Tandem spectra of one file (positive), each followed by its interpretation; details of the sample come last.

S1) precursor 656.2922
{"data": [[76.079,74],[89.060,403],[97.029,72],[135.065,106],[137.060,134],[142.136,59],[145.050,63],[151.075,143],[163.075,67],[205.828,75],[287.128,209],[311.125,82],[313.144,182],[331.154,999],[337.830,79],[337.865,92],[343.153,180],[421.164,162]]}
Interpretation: Likely formula C31H42O14 ([M+NH4]+, ion C31H46NO14+). tR 5.0 min.
Fragment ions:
343.153 C20H23O5+
331.154 C19H23O5+
313.144 C19H21O4+
287.128 C17H19O4+
163.075 C10H11O2+
151.075 C9H11O2+
145.050 C6H9O4+
137.060 C8H9O2+
135.065 C5H11O4+
97.029 C5H5O2+
89.060 C4H9O2+

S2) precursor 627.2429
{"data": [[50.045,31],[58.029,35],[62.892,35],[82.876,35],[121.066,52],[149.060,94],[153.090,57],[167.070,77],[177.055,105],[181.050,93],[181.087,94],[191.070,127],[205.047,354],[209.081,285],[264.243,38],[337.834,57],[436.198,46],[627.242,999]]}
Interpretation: [M+Na]+ of C31H40O12; a weak lead is COc1cc(C(O)C(CO)Oc2ccc(C(O)C(CO)Oc3c(OC)cc(CCCO)cc3OC)cc2OC)ccc1O or something close to it. A better scan would help confirm this. tR 4.9 min.
Ranked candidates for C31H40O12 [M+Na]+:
COc1cc(C(O)C(CO)Oc2ccc(C(O)C(CO)Oc3c(OC)cc(CCCO)cc3OC)cc2OC)ccc1O, p=0.33
none of these, p=0.67
Fragment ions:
627.242 C31H40NaO12+ (precursor)
209.081 C11H13O4+
205.047 C9H10NaO4+
191.070 C11H11O3+
181.087 C10H13O3+
181.050 C9H9O4+
177.055 C10H9O3+
167.070 C9H11O3+
153.090 C9H13O2+
149.060 C9H9O2+
121.066 C8H9O+

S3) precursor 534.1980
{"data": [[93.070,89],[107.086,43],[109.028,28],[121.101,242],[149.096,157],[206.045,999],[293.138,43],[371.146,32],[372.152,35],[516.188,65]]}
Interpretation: Best ion formula, uncertain: C26H32NO11+. Likely class: Saccharolipids. tR 4.9 min.
Fragment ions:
516.188 C26H30NO10+ (loss of H2O)
293.138 C16H21O5+
206.045 C10H8NO4+
149.096 C10H13O+
121.101 C9H13+
107.086 C8H11+
93.070 C7H9+

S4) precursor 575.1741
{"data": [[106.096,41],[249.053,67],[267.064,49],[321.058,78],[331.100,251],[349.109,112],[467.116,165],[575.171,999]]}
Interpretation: [M+Na]+ of C26H32O13; a weak lead is benzyl 2-neohesperidosyloxy-6-hydroxybenzoate, CC1OC(OC2C(Oc3cccc(O)c3C(=O)OCc3ccccc3)OC(CO)C(O)C2O)C(O)C(O)C1O or something close to it. Likely class: Organooxygen compounds. tR 4.9 min.
Ranked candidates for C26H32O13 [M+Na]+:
benzyl 2-neohesperidosyloxy-6-hydroxybenzoate, CC1OC(OC2C(Oc3cccc(O)c3C(=O)OCc3ccccc3)OC(CO)C(O)C2O)C(O)C(O)C1O, p=0.50
CC1OC(OC2C(O)C(CO)OC(Oc3cccc(O)c3C(=O)OCc3ccccc3)C2O)C(O)C(O)C1O, p=0.03
none of these, p=0.47
Fragment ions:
575.171 C26H32NaO13+ (precursor)
467.116 C19H24NaO12+ (loss of C7H8O)
331.100 C12H20NaO9+
321.058 C13H14NaO8+
267.064 C14H12NaO4+
249.053 C14H10NaO3+

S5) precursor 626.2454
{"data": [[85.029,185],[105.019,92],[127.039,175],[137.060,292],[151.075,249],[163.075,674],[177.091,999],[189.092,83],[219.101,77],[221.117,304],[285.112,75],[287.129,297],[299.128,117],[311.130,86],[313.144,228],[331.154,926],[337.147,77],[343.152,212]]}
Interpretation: Likely formula C29H36O14 ([M+NH4]+, ion C29H40NO14+). tR 5.0 min.
Ranked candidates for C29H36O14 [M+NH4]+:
COc1cc(C2Oc3c(OC)cc(CCCO)cc3C2COC2OC(COC(=O)CC(=O)O)C(O)C(O)C2O)ccc1O (in silico), p=0.19
none of these, p=0.81
Fragment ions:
331.154 C19H23O5+
313.144 C19H21O4+
299.128 C18H19O4+
287.129 C17H19O4+
285.112 C17H17O4+
221.117 C13H17O3+
189.092 C12H13O2+
177.091 C11H13O2+
163.075 C10H11O2+
151.075 C9H11O2+
137.060 C8H9O2+
127.039 C6H7O3+
105.019 C3H5O4+
85.029 C4H5O2+

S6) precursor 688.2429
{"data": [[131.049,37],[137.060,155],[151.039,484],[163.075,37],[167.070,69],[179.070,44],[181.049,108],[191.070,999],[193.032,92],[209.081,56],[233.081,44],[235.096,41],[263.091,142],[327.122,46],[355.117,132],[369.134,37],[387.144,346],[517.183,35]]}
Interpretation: Best ion formula, uncertain: C34H42NO12S+. tR 5.0 min.
Fragment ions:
387.144 C21H23O7+
355.117 C20H19O6+
327.122 C19H19O5+
263.091 C14H15O5+
235.096 C13H15O4+
233.081 C13H13O4+
209.081 C11H13O4+
193.032 C10H9O2S+
191.070 C11H11O3+
181.049 C9H9O4+
179.070 C10H11O3+
167.070 C9H11O3+
151.039 C8H7O3+
137.060 C8H9O2+

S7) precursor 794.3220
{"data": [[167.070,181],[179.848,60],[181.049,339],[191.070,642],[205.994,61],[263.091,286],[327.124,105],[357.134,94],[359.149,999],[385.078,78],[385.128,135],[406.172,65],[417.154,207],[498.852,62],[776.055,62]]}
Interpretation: Likely formula C38H48O17 ([M+NH4]+, ion C38H52NO17+). A better scan would help confirm this. tR 5.0 min.
Fragment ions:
417.154 C22H25O8+
406.172 C17H28NO10+
385.128 C21H21O7+
385.078 C16H17O11+
359.149 C20H23O6+
357.134 C20H21O6+
327.124 C19H19O5+
263.091 C14H15O5+
205.994 C5H4NO8+
191.070 C11H11O3+
181.049 C9H9O4+
167.070 C9H11O3+

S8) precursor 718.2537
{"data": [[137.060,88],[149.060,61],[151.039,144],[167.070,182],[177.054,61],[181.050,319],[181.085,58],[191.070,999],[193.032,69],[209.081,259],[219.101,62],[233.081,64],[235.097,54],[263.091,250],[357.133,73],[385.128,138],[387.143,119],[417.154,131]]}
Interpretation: Best ion formula, uncertain: C29H45NNaO18+. Another ion of the same compound would help confirm this. tR 4.9 min.
Fragment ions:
385.128 C21H21O7+
357.133 C20H21O6+
263.091 C14H15O5+
235.097 C13H15O4+
233.081 C13H13O4+
219.101 C13H15O3+
209.081 C11H13O4+
193.032 C4H10NaO7+
191.070 C11H11O3+
181.050 C9H9O4+
177.054 C10H9O3+
167.070 C9H11O3+
151.039 C8H7O3+
149.060 C9H9O2+
137.060 C8H9O2+

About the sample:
Sample origin: Camellia japonica
Mass spectrometer: Orbitrap Fusion
Study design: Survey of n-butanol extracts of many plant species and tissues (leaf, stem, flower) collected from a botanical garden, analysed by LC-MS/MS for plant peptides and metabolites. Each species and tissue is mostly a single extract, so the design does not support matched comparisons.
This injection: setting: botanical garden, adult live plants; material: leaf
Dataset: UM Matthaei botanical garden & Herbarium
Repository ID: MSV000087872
